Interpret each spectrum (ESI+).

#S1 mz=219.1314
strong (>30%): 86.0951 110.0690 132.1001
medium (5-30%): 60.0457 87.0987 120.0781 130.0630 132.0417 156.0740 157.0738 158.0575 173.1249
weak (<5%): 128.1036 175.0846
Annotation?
Best ion formula, uncertain: C9H19N2O4+. Likely class: Carboxylic acids and derivatives. Estimated probability 0.66. RT = 0.6 min.
Peak formulas, by exact mass: 86.0951 = C5H12N+ (C4H7NO4 lost); 130.0630 = C9H8N+ (H11NO4 lost); 132.1001 = C6H14NO2+ (C3H5NO2 lost)

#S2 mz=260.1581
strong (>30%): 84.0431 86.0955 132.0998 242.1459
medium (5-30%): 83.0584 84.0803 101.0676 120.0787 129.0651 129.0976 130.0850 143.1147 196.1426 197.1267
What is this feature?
Ion C11H22N3O4+, likely [M+H]+ of C11H21N3O4; structure open. Likely class: Carboxylic acids and derivatives. A better scan would help confirm this. Estimated probability 0.88. RT = 0.7 min.
Peak formulas, by exact mass: 83.0584 = C4H7N2+ (C7H15NO4 lost); 84.0431 = C4H6NO+ (C7H16N2O3 lost); 84.0803 = C5H10N+ (C6H12N2O4 lost); 86.0955 = C5H12N+ (C6H10N2O4 lost); 129.0651 = C5H9N2O2+ (C6H13NO2 lost); 130.0850 = C6H12NO2+ (C5H10N2O2 lost); 132.0998 = C6H14NO2+ (C5H8N2O2 lost); 196.1426 = C10H18N3O+ (CH2O2 + H2O lost); 197.1267 = C10H17N2O2+ (CH5NO2 lost); 242.1459 = C11H20N3O3+ (H2O lost)
Structure candidates for C11H21N3O4 [M+H]+, most likely first: Gln-Leu, CC(C)CC(NC(=O)C(N)CCC(N)=O)C(=O)O, p=0.44; Gln-Ile, CCC(C)C(NC(=O)C(N)CCC(N)=O)C(=O)O, p=0.04; none of these, p=0.52

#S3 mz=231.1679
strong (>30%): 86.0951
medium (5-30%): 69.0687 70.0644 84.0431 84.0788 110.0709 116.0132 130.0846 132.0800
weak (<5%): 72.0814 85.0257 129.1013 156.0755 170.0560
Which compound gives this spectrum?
[M+H]+ of C11H22N2O3; a weak lead is ValylIsoleucine, CCC(C)C(NC(=O)C(N)C(C)C)C(=O)O or something close to it. Likely class: Carboxylic acids and derivatives. Estimated probability 0.60. RT = 0.8 min.
Peak formulas, by exact mass: 69.0687 = C5H9+ (C6H14N2O3 lost); 70.0644 = C4H8N+ (C7H15NO3 lost); 72.0814 = C4H10N+ (C7H13NO3 lost); 84.0431 = C4H6NO+ (C7H17NO2 lost); 84.0788 = C5H10N+ (C6H13NO3 lost); 86.0951 = C5H12N+ (C6H11NO3 lost); 130.0846 = C6H12NO2+ (C5H11NO lost); 132.0800 = C9H10N+ (C2H13NO3 lost)

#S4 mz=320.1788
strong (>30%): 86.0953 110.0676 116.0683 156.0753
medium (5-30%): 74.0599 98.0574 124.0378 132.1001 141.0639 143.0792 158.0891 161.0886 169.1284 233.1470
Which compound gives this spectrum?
Ion C13H26N3O6+, likely [M+H]+ of C13H25N3O6; structure open. Estimated probability 0.90. RT = 0.9 min.
Peak formulas, by exact mass: 74.0599 = C3H8NO+; 86.0953 = C5H12N+; 116.0683 = C5H10NO2+; 124.0378 = C6H6NO2+ (C7H20N2O4 lost); 132.1001 = C6H14NO2+ (C7H12N2O4 lost); 141.0639 = C6H9N2O2+ (C7H17NO4 lost); 143.0792 = C6H11N2O2+ (C7H15NO4 lost); 156.0753 = C6H10N3O2+ (C7H16O4 lost); 233.1470 = C10H21N2O4+ (C3H5NO2 lost)
Structure candidates for C13H25N3O6 [M+H]+, most likely first: Ser-Thr-Ile, CCC(C)C(NC(=O)C(NC(=O)C(N)CO)C(C)O)C(=O)O, p=0.08; Ser-Thr-Leu, CC(C)CC(NC(=O)C(NC(=O)C(N)CO)C(C)O)C(=O)O, p=0.03; none of these, p=0.89

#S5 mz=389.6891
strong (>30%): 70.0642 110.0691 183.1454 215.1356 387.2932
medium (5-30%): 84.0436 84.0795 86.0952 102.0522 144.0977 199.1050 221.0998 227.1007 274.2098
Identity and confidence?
Small ions: 86.0952 C5H12N+, 84.0795 C5H10N+, 84.0436 C4H6NO+, 70.0642 C4H8N+. Commonly read as 86.0952 (leucine or isoleucine immonium), 84.0795 (lysine or pipecolate immonium), 84.0436 (glutamate or glutamine fragment), though other structures fit. RT = 0.9 min

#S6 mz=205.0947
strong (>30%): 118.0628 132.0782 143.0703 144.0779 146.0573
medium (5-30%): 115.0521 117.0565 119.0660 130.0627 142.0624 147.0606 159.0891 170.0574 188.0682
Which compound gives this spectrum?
[M+H]+ of C11H12N2O2, probably Tryptophan, NC(Cc1c[nH]c2ccccc12)C(=O)O. Likely class: Indoles and derivatives. Estimated probability 0.72. RT = 0.9 min.
Peak formulas, by exact mass: 115.0521 = C9H7+ (C2H6N2O2 lost); 118.0628 = C8H8N+ (*c1c[nH]c2ccccc12); 130.0627 = C9H8N+ indolylmethyl (quinolinium); 132.0782 = C9H10N+ (*Cc1c[nH]c2ccccc12); 142.0624 = C10H8N+ (CH5NO2 lost); 144.0779 = C10H10N+ (CH3NO2 lost); 146.0573 = C9H8NO+ (C2H5NO lost); 159.0891 = C10H11N2+ tryptophan immonium; 170.0574 = C11H8NO+ (H2O + NH3 lost); 188.0682 = C11H10NO2+ (NH3 lost)
Structure candidates for C11H12N2O2 [M+H]+, most likely first: Tryptophan, NC(Cc1c[nH]c2ccccc12)C(=O)O, p=0.72; none of these, p=0.28

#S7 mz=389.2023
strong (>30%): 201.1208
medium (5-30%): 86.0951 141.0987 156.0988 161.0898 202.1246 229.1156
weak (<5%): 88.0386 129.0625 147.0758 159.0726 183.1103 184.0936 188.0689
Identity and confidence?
Ion C16H29N4O7+, likely [M+H]+ of C16H28N4O7; structure open. Likely class: Polypeptides. Estimated probability 0.88. RT = 1.0 min.
Peak formulas, by exact mass: 86.0951 = C5H12N+; 161.0898 = C6H13N2O3+; 229.1156 = C10H17N2O4+ (C6H12N2O3 lost)
Structure candidates for C16H28N4O7 [M+H]+, most likely first: CC(C)CC(NC(=O)C(N)CC(=O)O)C(=O)NC(C)C(=O)NC(C)C(=O)O (in silico), p=0.11; CCC(C)C(NC(=O)C(N)CC(=O)O)C(=O)NC(C)C(=O)NC(C)C(=O)O (in silico), p=0.05; none of these, p=0.84

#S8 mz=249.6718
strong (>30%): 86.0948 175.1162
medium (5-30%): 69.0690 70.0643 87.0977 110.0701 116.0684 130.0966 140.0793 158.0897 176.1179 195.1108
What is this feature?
Unassigned. RT = 1.2 min

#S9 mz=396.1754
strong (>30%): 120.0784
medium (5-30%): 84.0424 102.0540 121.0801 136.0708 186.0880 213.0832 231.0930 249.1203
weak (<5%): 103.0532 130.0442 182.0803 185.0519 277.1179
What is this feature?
[M+H]+ of C18H25N3O7; a weak lead is Phe-Glu-Thr, CC(O)C(NC(=O)C(CCC(=O)O)NC(=O)C(N)Cc1ccccc1)C(=O)O or something close to it. Estimated probability 0.52. RT = 1.4 min.
Peak formulas, by exact mass: 84.0424 = C4H6NO+; 102.0540 = C4H8NO2+; 103.0532 = C8H7+; 186.0880 = C12H12NO+; 213.0832 = C9H13N2O4+ (C9H13NO3 lost); 249.1203 = C13H17N2O3+ (C5H9NO4 lost)
Structure candidates for C18H25N3O7 [M+H]+, most likely first: Phe-Glu-Thr, CC(O)C(NC(=O)C(CCC(=O)O)NC(=O)C(N)Cc1ccccc1)C(=O)O, p=0.40; Glu-Phe-Thr, CC(O)C(NC(=O)C(Cc1ccccc1)NC(=O)C(N)CCC(=O)O)C(=O)O, p=0.20; none of these, p=0.40

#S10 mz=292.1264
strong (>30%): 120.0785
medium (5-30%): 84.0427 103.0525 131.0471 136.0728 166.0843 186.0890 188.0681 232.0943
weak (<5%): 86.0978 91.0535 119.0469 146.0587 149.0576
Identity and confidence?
Ion formula C14H18N3O4+; adduct and structure open. Likely class: Carboxylic acids and derivatives. A better scan would help confirm this. Estimated probability 0.95. RT = 1.6 min.
Peak formulas, by exact mass: 84.0427 = C4H6NO+; 103.0525 = C8H7+ (C6H11N3O4 lost); 131.0471 = C9H7O+ (C5H11N3O3 lost); 146.0587 = C9H8NO+ (C5H10N2O3 lost); 149.0576 = C9H9O2+ (C5H9N3O2 lost); 166.0843 = C9H12NO2+ (C5H6N2O2 lost); 186.0890 = C12H12NO+ (C2H6N2O3 lost); 188.0681 = C11H10NO2+ (C3H8N2O2 lost); 232.0943 = C13H14NO3+ (CH4N2O lost)
Structure candidates for C14H17N3O4 [M+H]+, most likely first: NC(CO)C(=O)NC(Cc1c[nH]c2ccccc12)C(=O)O, p=0.30; Trp-Ser, NC(Cc1c[nH]c2ccccc12)C(=O)NC(CO)C(=O)O, p=0.03; none of these, p=0.67

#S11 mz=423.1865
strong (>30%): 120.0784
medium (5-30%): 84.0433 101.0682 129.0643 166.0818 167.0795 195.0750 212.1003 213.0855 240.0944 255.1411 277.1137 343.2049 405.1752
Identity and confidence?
Ion C19H27N4O7+, likely [M+H]+ of C19H26N4O7; structure open. Estimated probability 0.96. RT = 1.6 min.
Peak formulas, by exact mass: 84.0433 = C4H6NO+; 129.0643 = C5H9N2O2+; 167.0795 = C8H11N2O2+; 195.0750 = C9H11N2O3+; 212.1003 = C9H14N3O3+; 213.0855 = C9H13N2O4+; 240.0944 = C10H14N3O4+ (C9H13NO3 lost); 405.1752 = C19H25N4O6+ (H2O lost)
Structure candidates for C19H26N4O7 [M+H]+, most likely first: Glu-Gln-Phe, NC(=O)CCC(NC(=O)C(N)CCC(=O)O)C(=O)NC(Cc1ccccc1)C(=O)O, p=0.15; Gln-Glu-Phe, NC(=O)CCC(N)C(=O)NC(CCC(=O)O)C(=O)NC(Cc1ccccc1)C(=O)O, p=0.09; none of these, p=0.76

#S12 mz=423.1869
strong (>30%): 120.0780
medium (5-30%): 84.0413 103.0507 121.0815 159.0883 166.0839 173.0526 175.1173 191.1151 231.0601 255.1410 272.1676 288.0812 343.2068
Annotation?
Ion C19H27N4O7+, likely [M+H]+ of C19H26N4O7; structure open. A better scan would help confirm this. Estimated probability 0.92. RT = 1.7 min.
Peak formulas, by exact mass: 103.0507 = C3H7N2O2+; 166.0839 = C9H12NO2+; 173.0526 = C6H9N2O4+; 175.1173 = C6H15N4O2+; 191.1151 = C11H15N2O+; 231.0601 = C8H11N2O6+ (C11H16N2O lost)
Structure candidates for C19H26N4O7 [M+H]+, most likely first: Glu-Gln-Phe, NC(=O)CCC(NC(=O)C(N)CCC(=O)O)C(=O)NC(Cc1ccccc1)C(=O)O, p=0.13; Gln-Glu-Phe, NC(=O)CCC(N)C(=O)NC(CCC(=O)O)C(=O)NC(Cc1ccccc1)C(=O)O, p=0.08; none of these, p=0.79

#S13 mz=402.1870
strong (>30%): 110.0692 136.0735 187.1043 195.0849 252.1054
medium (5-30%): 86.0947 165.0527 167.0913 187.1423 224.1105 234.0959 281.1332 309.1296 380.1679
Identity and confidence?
Small ions: 86.0947 C5H12N+. Commonly read as 86.0947 (leucine or isoleucine immonium), though other structures fit. RT = 1.7 min

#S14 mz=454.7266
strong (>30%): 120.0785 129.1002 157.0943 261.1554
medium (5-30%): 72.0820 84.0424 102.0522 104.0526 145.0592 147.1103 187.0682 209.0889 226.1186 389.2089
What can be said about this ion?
Small ions: 147.1103 C6H15N2O2+. RT = 1.8 min

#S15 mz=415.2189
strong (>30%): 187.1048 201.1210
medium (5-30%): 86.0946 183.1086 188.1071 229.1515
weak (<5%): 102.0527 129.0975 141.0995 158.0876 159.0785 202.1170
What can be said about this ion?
Ion C18H31N4O7+, likely [M+H]+ of C18H30N4O7; structure open. Likely class: Polypeptides. A better scan would help confirm this. Estimated probability 0.92. RT = 1.9 min.
Peak formulas, by exact mass: 86.0946 = C5H12N+; 141.0995 = C7H13N2O+; 159.0785 = C11H11O+; 183.1086 = C4H15N4O4+; 187.1048 = C8H15N2O3+; 229.1515 = C11H21N2O3+ (C7H10N2O4 lost)
Structure candidates for C18H30N4O7 [M+H]+, most likely first: CCC(C)C(NC(=O)C(N)CC(=O)O)C(=O)N1CCCC1C(=O)NC(C)C(=O)O (in silico), p=0.07; CC(C)CC(NC(=O)C(N)CC(=O)O)C(=O)N1CCCC1C(=O)NC(C)C(=O)O (in silico), p=0.04; none of these, p=0.89

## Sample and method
Organism: Mus musculus
Mass spectrometer: impact
Method: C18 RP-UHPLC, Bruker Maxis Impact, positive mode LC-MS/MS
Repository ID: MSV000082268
